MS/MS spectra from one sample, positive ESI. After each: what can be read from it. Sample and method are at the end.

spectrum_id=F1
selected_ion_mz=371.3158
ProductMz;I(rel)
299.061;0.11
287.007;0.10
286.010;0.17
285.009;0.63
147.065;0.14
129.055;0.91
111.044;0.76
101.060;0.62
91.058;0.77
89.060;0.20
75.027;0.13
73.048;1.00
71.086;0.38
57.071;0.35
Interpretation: Low-mass fragments fit 111.044 C6H7O2+, 101.060 C5H9O2+, 89.060 C4H9O2+, 71.086 C5H11+, 57.071 C4H9+. Formula: undetermined. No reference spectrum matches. Elutes at 49.0 min.

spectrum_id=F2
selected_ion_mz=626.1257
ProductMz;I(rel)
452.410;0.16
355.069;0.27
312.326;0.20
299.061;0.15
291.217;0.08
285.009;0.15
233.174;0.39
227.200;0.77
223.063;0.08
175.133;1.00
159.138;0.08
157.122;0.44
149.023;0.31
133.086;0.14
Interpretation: Formula: undetermined. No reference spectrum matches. Elutes at 49.1 min.

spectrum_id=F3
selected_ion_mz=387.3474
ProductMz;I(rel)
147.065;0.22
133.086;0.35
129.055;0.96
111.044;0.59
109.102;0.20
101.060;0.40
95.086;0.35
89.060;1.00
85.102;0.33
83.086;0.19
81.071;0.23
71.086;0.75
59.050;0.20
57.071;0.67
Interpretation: Low-mass fragments fit 111.044 C6H7O2+, 109.102 C8H13+, 101.060 C5H9O2+, 95.086 C7H11+, 89.060 C4H9O2+, 85.102 C6H13+, 83.086 C6H11+, 81.071 C6H9+, 71.086 C5H11+, 59.050 C3H7O+, 57.071 C4H9+. Formula: undetermined. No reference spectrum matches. Elutes at 49.1 min.

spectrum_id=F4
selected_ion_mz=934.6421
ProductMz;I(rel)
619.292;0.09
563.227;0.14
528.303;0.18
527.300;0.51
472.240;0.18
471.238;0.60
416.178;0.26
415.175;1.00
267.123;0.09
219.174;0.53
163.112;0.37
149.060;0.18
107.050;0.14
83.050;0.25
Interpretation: Low-mass fragments fit 107.050 C7H7O+, 83.050 C5H7O+. Formula: undetermined. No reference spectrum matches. Elutes at 49.1 min.

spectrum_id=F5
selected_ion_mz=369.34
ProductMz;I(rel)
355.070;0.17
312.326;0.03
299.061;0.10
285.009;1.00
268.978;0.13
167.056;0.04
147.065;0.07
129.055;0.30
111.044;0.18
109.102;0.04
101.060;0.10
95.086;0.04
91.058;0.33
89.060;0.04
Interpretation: Low-mass fragments fit 111.044 C6H7O2+, 101.060 C5H9O2+. Formula: undetermined. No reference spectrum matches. Elutes at 49.1 min.

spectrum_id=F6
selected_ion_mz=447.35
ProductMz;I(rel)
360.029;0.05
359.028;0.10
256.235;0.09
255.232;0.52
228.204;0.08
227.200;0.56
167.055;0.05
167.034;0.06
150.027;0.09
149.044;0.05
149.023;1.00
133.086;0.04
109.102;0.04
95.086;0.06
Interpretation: Likely siloxane background ion. This scan alone may not settle the call. Elutes at 49.1 min.

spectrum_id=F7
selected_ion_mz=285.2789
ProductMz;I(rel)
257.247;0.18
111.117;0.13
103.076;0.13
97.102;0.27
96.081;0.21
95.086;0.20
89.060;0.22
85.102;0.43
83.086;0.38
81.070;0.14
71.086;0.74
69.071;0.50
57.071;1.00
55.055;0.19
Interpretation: Low-mass fragments fit 111.117 C8H15+, 103.076 C5H11O2+, 97.102 C7H13+, 89.060 C4H9O2+, 85.102 C6H13+, 83.086 C6H11+, 81.070 C6H9+, 71.086 C5H11+, 69.071 C5H9+, 57.071 C4H9+, 55.055 C4H7+. Formula: undetermined. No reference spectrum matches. Elutes at 49.2 min.

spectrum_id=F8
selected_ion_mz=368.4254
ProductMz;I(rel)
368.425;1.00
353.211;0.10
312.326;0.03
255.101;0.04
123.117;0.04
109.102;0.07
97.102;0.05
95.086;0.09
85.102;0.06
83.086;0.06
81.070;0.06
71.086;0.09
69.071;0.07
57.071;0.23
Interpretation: Low-mass fragments fit 123.117 C9H15+, 109.102 C8H13+, 97.102 C7H13+, 95.086 C7H11+, 85.102 C6H13+, 83.086 C6H11+, 81.070 C6H9+, 71.086 C5H11+, 69.071 C5H9+, 57.071 C4H9+. Formula: undetermined. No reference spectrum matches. Elutes at 49.2 min.

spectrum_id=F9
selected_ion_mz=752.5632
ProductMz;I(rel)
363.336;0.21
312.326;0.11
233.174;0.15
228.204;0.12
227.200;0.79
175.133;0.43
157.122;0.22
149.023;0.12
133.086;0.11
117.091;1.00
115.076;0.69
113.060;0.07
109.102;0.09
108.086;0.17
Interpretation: Low-mass fragments fit 117.091 C6H13O2+, 115.076 C6H11O2+, 113.060 C6H9O2+, 109.102 C8H13+. Formula: undetermined. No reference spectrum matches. Elutes at 49.2 min.

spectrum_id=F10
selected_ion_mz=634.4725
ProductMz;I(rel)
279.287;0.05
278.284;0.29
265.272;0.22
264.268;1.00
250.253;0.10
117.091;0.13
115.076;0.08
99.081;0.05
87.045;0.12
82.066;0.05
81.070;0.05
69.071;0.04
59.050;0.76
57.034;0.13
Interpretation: Low-mass fragments fit 99.081 C6H11O+, 87.045 C4H7O2+, 59.050 C3H7O+, 57.034 C3H5O+. Formula: undetermined. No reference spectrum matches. Elutes at 49.2 min.

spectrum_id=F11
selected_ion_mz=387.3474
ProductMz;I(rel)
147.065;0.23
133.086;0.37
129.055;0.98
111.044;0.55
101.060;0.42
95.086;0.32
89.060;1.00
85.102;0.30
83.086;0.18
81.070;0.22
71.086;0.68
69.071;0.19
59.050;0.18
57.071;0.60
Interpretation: Low-mass fragments fit 111.044 C6H7O2+, 101.060 C5H9O2+, 95.086 C7H11+, 89.060 C4H9O2+, 85.102 C6H13+, 83.086 C6H11+, 81.070 C6H9+, 71.086 C5H11+, 69.071 C5H9+, 59.050 C3H7O+, 57.071 C4H9+. Formula: undetermined. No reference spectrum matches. Elutes at 49.3 min.

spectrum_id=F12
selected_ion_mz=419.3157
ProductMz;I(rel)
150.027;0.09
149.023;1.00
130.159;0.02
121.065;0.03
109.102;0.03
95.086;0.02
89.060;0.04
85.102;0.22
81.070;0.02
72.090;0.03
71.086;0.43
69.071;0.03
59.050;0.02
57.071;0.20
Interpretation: Low-mass fragments fit 85.102 C6H13+, 71.086 C5H11+, 57.071 C4H9+. Formula: undetermined. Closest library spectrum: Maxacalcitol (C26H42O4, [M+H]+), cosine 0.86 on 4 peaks; too weak to name it. Elutes at 49.3 min.

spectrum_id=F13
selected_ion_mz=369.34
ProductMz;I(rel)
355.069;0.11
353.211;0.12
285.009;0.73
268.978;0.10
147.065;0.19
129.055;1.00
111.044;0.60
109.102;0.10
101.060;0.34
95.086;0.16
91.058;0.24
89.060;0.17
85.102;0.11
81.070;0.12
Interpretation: Low-mass fragments fit 111.044 C6H7O2+, 109.102 C8H13+, 101.060 C5H9O2+, 95.086 C7H11+, 89.060 C4H9O2+, 85.102 C6H13+, 81.070 C6H9+. Formula: undetermined. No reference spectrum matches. Elutes at 49.3 min.

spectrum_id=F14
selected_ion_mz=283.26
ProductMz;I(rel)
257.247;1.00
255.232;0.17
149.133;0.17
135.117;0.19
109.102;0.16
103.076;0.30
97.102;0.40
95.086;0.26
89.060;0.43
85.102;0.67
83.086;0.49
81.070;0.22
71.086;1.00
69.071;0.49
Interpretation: Low-mass fragments fit 83.086 C6H11+, 81.070 C6H9+, 71.086 C5H11+, 69.071 C5H9+. Formula: undetermined. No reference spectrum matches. Elutes at 49.3 min.

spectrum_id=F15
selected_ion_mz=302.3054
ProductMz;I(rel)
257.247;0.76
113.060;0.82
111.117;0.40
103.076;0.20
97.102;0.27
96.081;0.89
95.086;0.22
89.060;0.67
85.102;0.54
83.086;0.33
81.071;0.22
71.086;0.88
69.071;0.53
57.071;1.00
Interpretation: Low-mass fragments fit 103.076 C5H11O2+, 97.102 C7H13+, 96.081 C6H10N+, 95.086 C7H11+, 89.060 C4H9O2+, 85.102 C6H13+, 83.086 C6H11+, 81.071 C6H9+, 71.086 C5H11+, 69.071 C5H9+, 57.071 C4H9+. Formula: undetermined. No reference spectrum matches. Elutes at 49.3 min.

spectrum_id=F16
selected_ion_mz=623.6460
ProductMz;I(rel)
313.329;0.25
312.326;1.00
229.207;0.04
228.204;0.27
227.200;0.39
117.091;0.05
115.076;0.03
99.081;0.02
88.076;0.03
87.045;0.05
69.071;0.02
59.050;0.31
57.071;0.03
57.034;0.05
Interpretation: Possibly a dimer of the ion at 312.326. Low-mass fragments fit 117.091 C6H13O2+, 59.050 C3H7O+, 57.034 C3H5O+. Formula: undetermined. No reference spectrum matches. Elutes at 49.4 min.

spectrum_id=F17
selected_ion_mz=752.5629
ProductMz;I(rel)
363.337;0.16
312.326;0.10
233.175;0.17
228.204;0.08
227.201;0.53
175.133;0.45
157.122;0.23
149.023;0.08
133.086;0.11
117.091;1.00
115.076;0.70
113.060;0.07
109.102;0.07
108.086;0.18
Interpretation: Low-mass fragments fit 117.091 C6H13O2+, 115.076 C6H11O2+, 113.060 C6H9O2+, 109.102 C8H13+. Formula: undetermined. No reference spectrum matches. Elutes at 49.4 min.

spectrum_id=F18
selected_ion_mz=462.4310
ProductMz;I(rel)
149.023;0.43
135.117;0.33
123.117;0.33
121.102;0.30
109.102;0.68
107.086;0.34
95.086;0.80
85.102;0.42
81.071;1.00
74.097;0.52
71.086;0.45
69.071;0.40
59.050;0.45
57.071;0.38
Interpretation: Likely siloxane background ion. This scan alone may not settle the call. Elutes at 49.4 min.

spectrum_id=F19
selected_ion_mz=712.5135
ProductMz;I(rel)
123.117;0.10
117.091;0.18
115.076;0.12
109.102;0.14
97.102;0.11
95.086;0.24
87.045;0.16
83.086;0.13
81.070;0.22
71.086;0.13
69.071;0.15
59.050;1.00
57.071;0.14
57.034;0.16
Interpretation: Low-mass fragments fit 123.117 C9H15+, 117.091 C6H13O2+, 115.076 C6H11O2+, 109.102 C8H13+, 97.102 C7H13+, 95.086 C7H11+, 87.045 C4H7O2+, 83.086 C6H11+, 81.070 C6H9+, 71.086 C5H11+, 69.071 C5H9+, 59.050 C3H7O+, 57.071 C4H9+, 57.034 C3H5O+. Formula: undetermined. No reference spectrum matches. Elutes at 49.4 min.

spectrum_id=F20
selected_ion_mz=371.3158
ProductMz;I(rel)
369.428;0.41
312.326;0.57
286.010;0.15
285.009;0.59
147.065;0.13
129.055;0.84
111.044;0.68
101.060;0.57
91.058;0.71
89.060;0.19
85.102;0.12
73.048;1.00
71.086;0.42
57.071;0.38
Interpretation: Low-mass fragments fit 111.044 C6H7O2+, 101.060 C5H9O2+, 89.060 C4H9O2+, 85.102 C6H13+, 71.086 C5H11+, 57.071 C4H9+. Formula: undetermined. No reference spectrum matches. Elutes at 49.4 min.

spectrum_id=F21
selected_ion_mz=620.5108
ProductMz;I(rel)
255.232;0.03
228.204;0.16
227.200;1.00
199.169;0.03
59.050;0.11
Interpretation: Low-mass fragments fit 59.050 C3H7O+. Formula: undetermined. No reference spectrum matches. Elutes at 49.4 min.

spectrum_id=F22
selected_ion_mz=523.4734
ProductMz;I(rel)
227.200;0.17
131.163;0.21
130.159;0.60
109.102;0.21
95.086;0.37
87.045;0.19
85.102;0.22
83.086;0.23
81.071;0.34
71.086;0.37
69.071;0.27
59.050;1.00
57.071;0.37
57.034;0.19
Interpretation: Low-mass fragments fit 130.159 C8H20N+, 109.102 C8H13+, 95.086 C7H11+, 87.045 C4H7O2+, 85.102 C6H13+, 83.086 C6H11+, 81.071 C6H9+, 71.086 C5H11+, 69.071 C5H9+, 59.050 C3H7O+, 57.071 C4H9+, 57.034 C3H5O+. Formula: undetermined. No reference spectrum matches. Elutes at 49.4 min.

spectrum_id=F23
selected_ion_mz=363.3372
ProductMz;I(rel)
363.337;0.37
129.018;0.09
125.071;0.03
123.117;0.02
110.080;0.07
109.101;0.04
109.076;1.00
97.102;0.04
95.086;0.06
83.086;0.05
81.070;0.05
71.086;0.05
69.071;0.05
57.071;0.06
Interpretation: Low-mass fragments fit 109.076 C6H9N2+, 95.086 C7H11+, 81.070 C6H9+, 69.071 C5H9+, 57.071 C4H9+. Formula: undetermined. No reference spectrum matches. Elutes at 49.4 min.

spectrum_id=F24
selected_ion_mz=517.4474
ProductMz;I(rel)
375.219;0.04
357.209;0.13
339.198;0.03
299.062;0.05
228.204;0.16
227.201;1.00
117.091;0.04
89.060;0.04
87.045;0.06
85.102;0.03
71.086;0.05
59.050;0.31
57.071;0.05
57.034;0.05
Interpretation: Low-mass fragments fit 87.045 C4H7O2+, 59.050 C3H7O+, 57.071 C4H9+, 57.034 C3H5O+. Formula: undetermined. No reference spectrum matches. Elutes at 49.4 min.

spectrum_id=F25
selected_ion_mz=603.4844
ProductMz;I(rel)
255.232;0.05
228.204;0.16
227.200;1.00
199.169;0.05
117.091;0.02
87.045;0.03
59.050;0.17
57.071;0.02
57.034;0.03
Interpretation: Low-mass fragments fit 59.050 C3H7O+. Formula: undetermined. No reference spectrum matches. Elutes at 49.4 min.

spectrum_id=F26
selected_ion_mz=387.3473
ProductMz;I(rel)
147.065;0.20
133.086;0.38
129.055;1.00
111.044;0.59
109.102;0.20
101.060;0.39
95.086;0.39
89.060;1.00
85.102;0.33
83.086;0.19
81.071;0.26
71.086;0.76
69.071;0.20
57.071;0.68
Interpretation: Low-mass fragments fit 111.044 C6H7O2+, 109.102 C8H13+, 101.060 C5H9O2+, 95.086 C7H11+, 89.060 C4H9O2+, 85.102 C6H13+, 83.086 C6H11+, 81.071 C6H9+, 71.086 C5H11+, 69.071 C5H9+, 57.071 C4H9+. Formula: undetermined. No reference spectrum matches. Elutes at 49.4 min.

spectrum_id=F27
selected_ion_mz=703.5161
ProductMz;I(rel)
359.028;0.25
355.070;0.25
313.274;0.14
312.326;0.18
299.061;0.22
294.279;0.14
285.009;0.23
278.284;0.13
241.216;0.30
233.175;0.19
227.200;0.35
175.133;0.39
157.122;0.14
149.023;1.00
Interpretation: Likely siloxane background ion. This scan alone may not settle the call. Elutes at 49.5 min.

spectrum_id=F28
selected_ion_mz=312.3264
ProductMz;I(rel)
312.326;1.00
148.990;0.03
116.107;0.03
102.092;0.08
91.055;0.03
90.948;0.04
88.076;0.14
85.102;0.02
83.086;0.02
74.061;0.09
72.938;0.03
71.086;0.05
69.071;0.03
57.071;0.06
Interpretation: Low-mass fragments fit 102.092 C5H12NO+, 91.055 C7H7+, 88.076 C4H10NO+, 85.102 C6H13+, 83.086 C6H11+, 74.061 C3H8NO+, 71.086 C5H11+, 69.071 C5H9+, 57.071 C4H9+. Formula: undetermined. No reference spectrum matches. Elutes at 49.5 min.

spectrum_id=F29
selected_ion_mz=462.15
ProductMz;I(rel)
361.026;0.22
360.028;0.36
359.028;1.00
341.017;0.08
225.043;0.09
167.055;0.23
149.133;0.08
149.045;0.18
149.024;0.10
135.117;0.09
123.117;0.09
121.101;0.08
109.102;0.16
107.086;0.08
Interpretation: Likely siloxane background ion. Elutes at 49.5 min.

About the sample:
Sample origin: Theonella swinhoei
Instrument: Q Exactive
Preparation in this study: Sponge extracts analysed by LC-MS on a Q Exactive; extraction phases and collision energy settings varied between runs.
Project: Theonella swinhoei (white chemotype)
